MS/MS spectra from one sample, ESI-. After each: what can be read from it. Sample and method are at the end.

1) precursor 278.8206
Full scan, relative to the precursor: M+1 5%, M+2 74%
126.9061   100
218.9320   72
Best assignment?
Likely inorganic or metal-containing ion. Elutes at 362 s.

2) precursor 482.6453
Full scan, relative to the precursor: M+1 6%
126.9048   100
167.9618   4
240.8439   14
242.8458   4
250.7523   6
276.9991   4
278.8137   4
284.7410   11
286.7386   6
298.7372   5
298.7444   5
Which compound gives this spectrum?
Likely inorganic or metal-containing ion. Elutes at 364 s.

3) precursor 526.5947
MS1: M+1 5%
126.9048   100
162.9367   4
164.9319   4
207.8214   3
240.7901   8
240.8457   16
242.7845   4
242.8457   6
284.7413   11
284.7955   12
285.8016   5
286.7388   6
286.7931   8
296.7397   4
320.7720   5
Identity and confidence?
Likely inorganic or metal-containing ion. Elutes at 364 s.

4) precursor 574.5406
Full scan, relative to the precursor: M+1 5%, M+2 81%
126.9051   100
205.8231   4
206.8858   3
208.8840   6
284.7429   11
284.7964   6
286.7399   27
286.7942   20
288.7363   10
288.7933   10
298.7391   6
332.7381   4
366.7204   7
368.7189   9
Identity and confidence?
Likely inorganic or metal-containing ion. Elutes at 367 s.

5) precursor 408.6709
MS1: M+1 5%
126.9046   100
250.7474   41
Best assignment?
Likely inorganic or metal-containing ion. A better scan would help confirm this. Elutes at 372 s.

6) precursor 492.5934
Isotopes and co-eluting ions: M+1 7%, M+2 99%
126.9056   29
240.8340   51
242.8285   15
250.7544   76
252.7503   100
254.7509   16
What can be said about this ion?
Likely inorganic or metal-containing ion. Elutes at 379 s.

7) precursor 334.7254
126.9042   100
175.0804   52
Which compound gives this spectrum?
Likely inorganic or metal-containing ion. A better scan would help confirm this. Elutes at 416 s.

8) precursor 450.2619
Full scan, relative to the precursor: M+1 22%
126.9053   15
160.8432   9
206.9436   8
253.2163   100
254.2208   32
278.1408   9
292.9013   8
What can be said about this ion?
Tentative composition C21H41NO7P-. Elutes at 426 s.

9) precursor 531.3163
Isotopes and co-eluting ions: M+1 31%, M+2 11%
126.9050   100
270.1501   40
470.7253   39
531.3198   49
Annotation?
The ion is C27H47O10-. A better scan would help confirm this. Some main peaks are unassigned, so the spectrum may be mixed. Elutes at 431 s.

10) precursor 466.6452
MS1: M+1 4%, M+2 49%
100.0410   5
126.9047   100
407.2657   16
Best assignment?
Likely inorganic or metal-containing ion. A better scan would help confirm this. Elutes at 434 s.

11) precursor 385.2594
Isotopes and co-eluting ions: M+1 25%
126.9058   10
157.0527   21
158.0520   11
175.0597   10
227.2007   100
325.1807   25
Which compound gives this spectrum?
Tentative composition C21H37O6-. Elutes at 437 s.

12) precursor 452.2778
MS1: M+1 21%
126.9046   26
255.2324   100 = C16H31O2-
256.2327   14
Best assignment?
A weak lead: LPE 16:0, C21H44NO7P, [M-H]-. Elutes at 449 s.

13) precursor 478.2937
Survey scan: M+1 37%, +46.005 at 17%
126.9060   11
281.2483   100 = C18H33O2-
282.2518   21
What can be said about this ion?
A weak lead: LPE 18:1, C23H46NO7P, [M-H]-. Elutes at 457 s.

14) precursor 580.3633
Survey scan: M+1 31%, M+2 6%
126.9058   66
224.0676   19
281.2480   99 = C18H33O2-
282.2507   10
506.3252   100 = C25H49NO7P- (C3H6O2 lost)
507.3286   22
What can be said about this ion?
A weak lead: LPC 18:1, C26H52NO7P, [M+CH3COO]-. Elutes at 472 s.

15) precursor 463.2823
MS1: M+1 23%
126.9042   47
152.9960   100 = C3H6O5P-
171.0082   16
Best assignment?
Likely the lipid LPA 20:1 (C23H45O7P, [M-H]-). Elutes at 472 s.

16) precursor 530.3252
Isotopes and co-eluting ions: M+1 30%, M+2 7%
126.9046   28
207.9962   9
219.0075   9 = C7H8O6P-
333.2789   100 = C22H37O2-
334.2807   23
524.3649   10
530.3239   15 = C27H49NO7P- precursor
Which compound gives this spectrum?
A weak lead: LPE 22:3, C27H50NO7P, [M-H]-. Elutes at 483 s.

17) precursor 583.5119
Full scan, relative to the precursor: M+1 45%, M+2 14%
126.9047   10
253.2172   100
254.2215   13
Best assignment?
Ranked ion formulas (unconfirmed): C39H67O3-, score 0.13. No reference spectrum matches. Elutes at 495 s.

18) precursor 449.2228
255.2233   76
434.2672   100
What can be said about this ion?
Likely multiply charged ion. Another ion of the same compound would help confirm this. The spectrum may be mixed. Elutes at 496 s.

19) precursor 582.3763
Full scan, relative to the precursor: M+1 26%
126.9046   27
253.2164   100 = C16H29O2-
254.2157   8
254.2221   9
262.9995   6
283.2636   27 = C18H35O2-
284.2632   7
508.3399   60 = C25H51NO7P- (C3H6O2 lost)
508.6505   6
509.3480   11
510.3482   5
Which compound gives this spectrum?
A weak lead: LPC 18:0, C26H54NO7P, [M+CH3COO]-. Elutes at 503 s.

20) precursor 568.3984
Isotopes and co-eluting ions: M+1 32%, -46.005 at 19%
250.7563   12
328.2991   10
494.3621   100 = C25H53NO6P- (C3H6O2 lost)
495.3667   21
Which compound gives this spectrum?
Tentative composition C28H59NO8P-. Elutes at 523 s.

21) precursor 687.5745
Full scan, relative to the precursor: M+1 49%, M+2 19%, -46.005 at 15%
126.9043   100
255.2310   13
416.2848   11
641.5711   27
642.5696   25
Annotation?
Likely inorganic or metal-containing ion. A better scan would help confirm this. Elutes at 525 s.

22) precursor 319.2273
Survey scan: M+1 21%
275.2380   100 = C19H31O- (CO2 lost)
276.2463   16
280.8700   17
Which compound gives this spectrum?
Ion C20H31O3-, likely [M-H]- of C20H32O3; structure open. Elutes at 529 s.

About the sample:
Organism: Asparagopsis taxiformis
Acquired on: Bruker timsTOF
Extract: crude extract
Material: gametophyte thalli
Time: Summer
Sampling year: 2021
This injection: month: 8; temp: 29
Project: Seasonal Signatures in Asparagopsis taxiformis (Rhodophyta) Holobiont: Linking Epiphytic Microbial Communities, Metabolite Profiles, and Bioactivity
